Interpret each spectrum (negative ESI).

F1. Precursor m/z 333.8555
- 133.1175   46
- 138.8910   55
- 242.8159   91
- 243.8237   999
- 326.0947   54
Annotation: Likely inorganic or metal-containing ion. Elutes at 39.2 min. Energy setting: 21.5.

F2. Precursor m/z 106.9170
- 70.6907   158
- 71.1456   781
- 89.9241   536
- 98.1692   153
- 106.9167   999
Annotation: Likely inorganic or metal-containing ion. A better scan would help confirm this. Elutes at 39.2 min. Energy setting: 21.5.

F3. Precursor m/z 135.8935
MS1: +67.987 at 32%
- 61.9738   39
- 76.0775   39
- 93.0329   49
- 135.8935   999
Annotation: Likely inorganic or metal-containing ion. A better scan would help confirm this. Elutes at 39.2 min. Energy setting: 21.5.

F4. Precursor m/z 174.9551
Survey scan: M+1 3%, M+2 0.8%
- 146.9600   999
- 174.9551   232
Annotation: Reads as calcium adduct ion (CaC3H3O6-). Elutes at 39.2 min. Energy setting: 21.5.

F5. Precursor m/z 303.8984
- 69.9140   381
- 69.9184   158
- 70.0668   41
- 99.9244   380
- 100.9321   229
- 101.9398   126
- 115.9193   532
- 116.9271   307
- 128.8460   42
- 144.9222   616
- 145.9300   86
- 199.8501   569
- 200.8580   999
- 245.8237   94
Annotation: Likely inorganic or metal-containing ion. Elutes at 39.2 min. Energy setting: 21.5.

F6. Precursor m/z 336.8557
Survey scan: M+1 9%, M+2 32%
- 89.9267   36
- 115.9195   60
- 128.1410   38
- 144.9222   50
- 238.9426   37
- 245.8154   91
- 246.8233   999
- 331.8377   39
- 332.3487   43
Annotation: Likely inorganic or metal-containing ion. A better scan would help confirm this. Elutes at 39.2 min. Energy setting: 21.5.

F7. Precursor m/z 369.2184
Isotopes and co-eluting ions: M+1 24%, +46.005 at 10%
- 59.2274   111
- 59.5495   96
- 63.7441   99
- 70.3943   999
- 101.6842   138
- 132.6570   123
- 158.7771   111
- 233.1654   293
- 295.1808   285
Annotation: Fragment formulas: 295.1808 C19H23N2O-, 233.1654 C14H21N2O-. Ion formula probably C22H29N2O3-. Much of the strong signal is not assigned to this ion. Elutes at 39.3 min. Energy setting: 21.5.

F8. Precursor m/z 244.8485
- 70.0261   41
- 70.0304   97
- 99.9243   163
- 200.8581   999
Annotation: Likely inorganic or metal-containing ion. A better scan would help confirm this. Elutes at 39.3 min. Energy setting: 21.5.

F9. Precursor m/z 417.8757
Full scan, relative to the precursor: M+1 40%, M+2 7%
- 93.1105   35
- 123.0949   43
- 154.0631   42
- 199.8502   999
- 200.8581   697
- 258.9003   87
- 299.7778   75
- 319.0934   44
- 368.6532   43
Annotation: Likely inorganic or metal-containing ion. Elutes at 39.3 min. Energy setting: 21.5.

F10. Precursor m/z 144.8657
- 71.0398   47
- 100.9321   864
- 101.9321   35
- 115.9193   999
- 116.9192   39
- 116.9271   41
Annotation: Likely inorganic or metal-containing ion. The spectrum may be mixed. Elutes at 39.3 min. Energy setting: 21.5.

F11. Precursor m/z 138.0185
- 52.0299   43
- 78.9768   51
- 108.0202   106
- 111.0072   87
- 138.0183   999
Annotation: Likely inorganic or metal-containing ion. A better scan would help confirm this. Elutes at 39.3 min. Energy setting: 21.5.

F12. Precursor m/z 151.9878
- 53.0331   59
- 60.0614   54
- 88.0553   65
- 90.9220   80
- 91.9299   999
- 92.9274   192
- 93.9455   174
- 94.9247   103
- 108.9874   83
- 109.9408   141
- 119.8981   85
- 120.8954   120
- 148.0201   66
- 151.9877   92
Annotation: Likely inorganic or metal-containing ion. Elutes at 39.3 min. Energy setting: 21.5.

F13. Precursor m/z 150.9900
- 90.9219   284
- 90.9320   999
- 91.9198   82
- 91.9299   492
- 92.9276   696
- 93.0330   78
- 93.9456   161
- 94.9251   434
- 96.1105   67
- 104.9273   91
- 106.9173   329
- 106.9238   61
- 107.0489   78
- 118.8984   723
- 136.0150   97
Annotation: Likely inorganic or metal-containing ion. The spectrum may be mixed. Elutes at 39.3 min. Energy setting: 21.5.

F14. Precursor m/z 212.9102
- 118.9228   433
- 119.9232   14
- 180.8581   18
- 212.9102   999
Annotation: Likely inorganic or metal-containing ion. Elutes at 39.3 min. Energy setting: 21.5.

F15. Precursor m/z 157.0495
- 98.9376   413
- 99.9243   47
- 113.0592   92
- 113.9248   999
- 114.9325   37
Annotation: Likely inorganic or metal-containing ion. The spectrum may be mixed. Elutes at 39.3 min. Energy setting: 21.5.

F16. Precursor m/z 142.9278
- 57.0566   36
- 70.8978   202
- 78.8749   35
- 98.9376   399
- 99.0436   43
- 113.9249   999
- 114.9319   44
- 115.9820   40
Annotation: Likely inorganic or metal-containing ion. Elutes at 39.3 min. Energy setting: 21.5.

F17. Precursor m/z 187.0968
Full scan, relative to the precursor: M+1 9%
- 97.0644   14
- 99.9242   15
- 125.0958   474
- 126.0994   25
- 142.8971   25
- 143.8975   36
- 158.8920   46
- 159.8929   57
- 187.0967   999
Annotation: Likely inorganic or metal-containing ion. A better scan would help confirm this. Elutes at 39.3 min. Energy setting: 21.5.

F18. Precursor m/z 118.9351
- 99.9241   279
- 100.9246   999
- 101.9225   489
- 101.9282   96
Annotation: Likely inorganic or metal-containing ion. A better scan would help confirm this. The spectrum may be mixed. Elutes at 39.3 min. Energy setting: 21.5.

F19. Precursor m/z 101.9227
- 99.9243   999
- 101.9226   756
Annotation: Likely inorganic or metal-containing ion. The spectrum may be mixed. Elutes at 39.3 min. Energy setting: 21.5.

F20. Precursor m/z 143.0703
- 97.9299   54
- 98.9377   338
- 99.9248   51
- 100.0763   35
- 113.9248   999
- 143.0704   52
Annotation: Likely inorganic or metal-containing ion. The spectrum may be mixed. Elutes at 39.3 min. Energy setting: 21.5.

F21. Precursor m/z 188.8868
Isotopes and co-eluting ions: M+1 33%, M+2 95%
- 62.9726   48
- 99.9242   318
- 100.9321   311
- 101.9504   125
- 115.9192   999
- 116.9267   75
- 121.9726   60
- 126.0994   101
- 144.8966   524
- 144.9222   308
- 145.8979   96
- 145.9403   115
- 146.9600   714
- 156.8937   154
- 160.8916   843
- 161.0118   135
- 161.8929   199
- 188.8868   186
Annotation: Likely inorganic or metal-containing ion. Elutes at 39.3 min. Energy setting: 21.5.

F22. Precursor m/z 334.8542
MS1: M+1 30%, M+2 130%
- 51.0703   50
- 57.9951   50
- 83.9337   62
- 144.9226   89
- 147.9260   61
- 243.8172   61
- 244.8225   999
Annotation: Likely inorganic or metal-containing ion. A better scan would help confirm this. Elutes at 39.3 min. Energy setting: 21.5.

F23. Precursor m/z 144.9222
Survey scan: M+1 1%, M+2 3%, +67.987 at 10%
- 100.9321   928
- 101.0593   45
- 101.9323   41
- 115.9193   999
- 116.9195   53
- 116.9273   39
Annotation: Likely inorganic or metal-containing ion. Elutes at 39.4 min. Energy setting: 21.5.

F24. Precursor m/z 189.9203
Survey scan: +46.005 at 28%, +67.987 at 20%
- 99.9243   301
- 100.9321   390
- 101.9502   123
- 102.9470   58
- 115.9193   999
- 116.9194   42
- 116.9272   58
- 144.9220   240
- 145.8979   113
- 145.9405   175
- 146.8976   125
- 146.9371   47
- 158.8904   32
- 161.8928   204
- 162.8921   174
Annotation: Likely inorganic or metal-containing ion. Elutes at 39.4 min. Energy setting: 21.5.

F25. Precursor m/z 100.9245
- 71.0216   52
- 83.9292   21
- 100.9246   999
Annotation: Likely inorganic or metal-containing ion. A better scan would help confirm this. The spectrum may be mixed. Elutes at 39.4 min. Energy setting: 21.5.

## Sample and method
Species: Solanum lycopersicum
Acquired on: Thermo Q Exactive Plus Orbitrap
This injection: treatment: hypoxia (48 h waterlogging); strain: Moneymaker; material: roots; extract: isopropanol/chloroform/methanol lipid extraction; method: C30 reversed phase, negative mode; chromatography: Reversed phase; Thermo Accucore C30 (150 x 2.1mm,2.6um)
Study: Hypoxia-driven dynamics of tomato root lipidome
